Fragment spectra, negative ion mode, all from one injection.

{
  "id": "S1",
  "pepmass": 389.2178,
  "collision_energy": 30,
  "ions": [[59.014, 100, "C2H3O2-"], [75.911, 3], [329.164, 4], [369.290, 3]]
}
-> Ion formula probably C19H33O8-. Confidence 0.66. The spectrum may be mixed. RT = 983 s

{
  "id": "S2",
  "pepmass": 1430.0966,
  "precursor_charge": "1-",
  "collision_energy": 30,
  "ions": [[217.958, 17], [267.233, 100, "C17H31O2-"], [429.949, 18], [464.315, 21, "C23H47NO6P-"], [663.048, 21], [714.547, 37]]
}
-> Ion formula probably C80H155N2O14P2-. RT = 973 s

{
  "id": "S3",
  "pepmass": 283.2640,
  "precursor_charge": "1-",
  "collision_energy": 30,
  "ions": [[57.035, 1, "C3H5O-"], [59.014, 1, "C2H3O2-"], [99.045, 1, "C5H7O2-"], [239.167, 1], [239.201, 1], [283.264, 100, "C18H35O2- precursor"]]
}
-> The ion is C18H35O2-. May be an in-source fragment. Confidence 0.97. RT = 984 s

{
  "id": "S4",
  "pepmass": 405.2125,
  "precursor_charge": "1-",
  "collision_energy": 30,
  "ions": [[59.014, 100, "C2H3O2-"], [274.933, 20], [284.691, 22]]
}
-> Ion formula probably C19H33O9-. Confidence 0.78. The spectrum may be mixed. RT = 989 s

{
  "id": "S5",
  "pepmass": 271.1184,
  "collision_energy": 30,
  "ions": [[59.014, 50, "C2H3O2-"], [73.030, 27, "C3H5O2-"], [80.033, 21], [87.009, 44, "C3H3O3-"], [92.958, 21], [99.046, 25], [119.128, 22], [133.082, 22], [271.118, 100, "C13H19O6- precursor"]]
}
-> Ion formula probably C13H19O6-. Confidence 0.60. RT = 975 s.
Candidates for C13H20O6 [M-H]-, with the chance of each: CC(=O)OC1CC(C)(C)C2(O)C(=O)C(O)OC2(C)C1, p=0.11; not listed, p=0.89

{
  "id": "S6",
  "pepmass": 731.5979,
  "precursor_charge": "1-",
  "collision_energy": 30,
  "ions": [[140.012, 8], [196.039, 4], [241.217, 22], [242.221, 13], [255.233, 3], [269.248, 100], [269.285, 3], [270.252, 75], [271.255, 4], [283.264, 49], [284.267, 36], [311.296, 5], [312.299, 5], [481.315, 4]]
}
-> A weak lead: PE-Cer 39:1;O2, C41H83N2O6P, [M-H]-. The selected precursor is its M+2 isotope peak. Confidence 0.51. RT = 975 s

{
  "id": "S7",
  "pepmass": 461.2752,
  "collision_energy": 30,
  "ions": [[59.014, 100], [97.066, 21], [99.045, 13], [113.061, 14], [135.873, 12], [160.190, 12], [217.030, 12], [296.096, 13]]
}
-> Candidate ion formulas, none certain: C23H41O9- (score 0.93, explains 71%). Under C23H41O9-: fragment formulas: 113.061 C6H9O2-, 99.045 C5H7O2-, 97.066 C6H9O-, 59.014 C2H3O2-. The spectrum may be mixed. RT = 986 s

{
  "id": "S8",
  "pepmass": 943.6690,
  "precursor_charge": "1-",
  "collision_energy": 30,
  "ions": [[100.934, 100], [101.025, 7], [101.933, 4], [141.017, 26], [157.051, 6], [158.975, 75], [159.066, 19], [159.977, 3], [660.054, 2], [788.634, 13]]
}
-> Unknown. RT = 968 s

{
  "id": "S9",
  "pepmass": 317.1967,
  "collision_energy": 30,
  "ions": [[57.034, 33, "C3H5O-"], [59.010, 19], [59.014, 100, "C2H3O2-"], [87.009, 46, "C3H3O3-"], [99.045, 77, "C5H7O2-"], [113.061, 31, "C6H9O2-"], [317.200, 36, "C16H29O6- precursor"]]
}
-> The ion is C16H29O6-. This scan alone may not settle the call. Confidence 0.96. The spectrum may be mixed. RT = 979 s

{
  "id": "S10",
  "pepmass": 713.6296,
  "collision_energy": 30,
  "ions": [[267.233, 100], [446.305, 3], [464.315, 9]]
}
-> Candidate ion formulas, none certain: C43H85O7- (score 0.39, explains 66%). RT = 972 s

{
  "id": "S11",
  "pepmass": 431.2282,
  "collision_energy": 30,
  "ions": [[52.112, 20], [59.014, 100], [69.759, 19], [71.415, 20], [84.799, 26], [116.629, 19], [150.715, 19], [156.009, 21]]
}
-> The ion is C21H35O9-. This scan alone may not settle the call. Some main peaks are unassigned, so the spectrum may be mixed. The spectrum may be mixed. RT = 976 s

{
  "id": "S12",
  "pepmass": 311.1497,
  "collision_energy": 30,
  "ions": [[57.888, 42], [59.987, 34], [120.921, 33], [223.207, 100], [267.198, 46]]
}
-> Ion formula probably C16H23O6-. This ion alone may not settle the call. The spectrum may be mixed. RT = 986 s

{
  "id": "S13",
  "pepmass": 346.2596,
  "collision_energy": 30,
  "ions": [[50.659, 13], [50.830, 15], [51.222, 13], [51.226, 13], [59.014, 100, "C2H3O2-"], [68.335, 13], [197.308, 14]]
}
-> The ion is C18H36NO5-. This scan alone may not settle the call. Confidence 0.95. RT = 986 s

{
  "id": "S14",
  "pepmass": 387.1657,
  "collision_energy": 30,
  "ions": [[59.014, 100, "C2H3O2-"], [71.014, 20, "C3H3O2-"], [96.894, 23], [99.045, 25, "C5H7O2-"], [113.061, 24, "C6H9O2-"], [143.072, 31, "C7H11O3-"], [163.073, 20], [213.155, 22], [258.733, 19]]
}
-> The ion is C18H27O9-. This scan alone may not settle the call. Confidence 0.91. The spectrum may be mixed. RT = 973 s

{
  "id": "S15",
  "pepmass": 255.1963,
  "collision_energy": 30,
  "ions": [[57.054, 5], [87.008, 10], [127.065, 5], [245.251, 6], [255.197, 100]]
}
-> Ion formula probably C15H27O3-. The spectrum may be mixed. RT = 987 s

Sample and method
Species: Caenorhabditis elegans
Instrument: Thermo Orbitrap ID-X Tribrid
Study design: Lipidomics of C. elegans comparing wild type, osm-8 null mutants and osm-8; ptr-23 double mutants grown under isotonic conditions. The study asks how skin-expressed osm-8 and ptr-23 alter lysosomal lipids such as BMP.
Material: whole worms (day 1 adults)
Time: day 1 adult
Method: negative mode lipidomics, C18
Genotype: wild type
Medium: NGM plates with OP50, 51 mM NaCl
Study: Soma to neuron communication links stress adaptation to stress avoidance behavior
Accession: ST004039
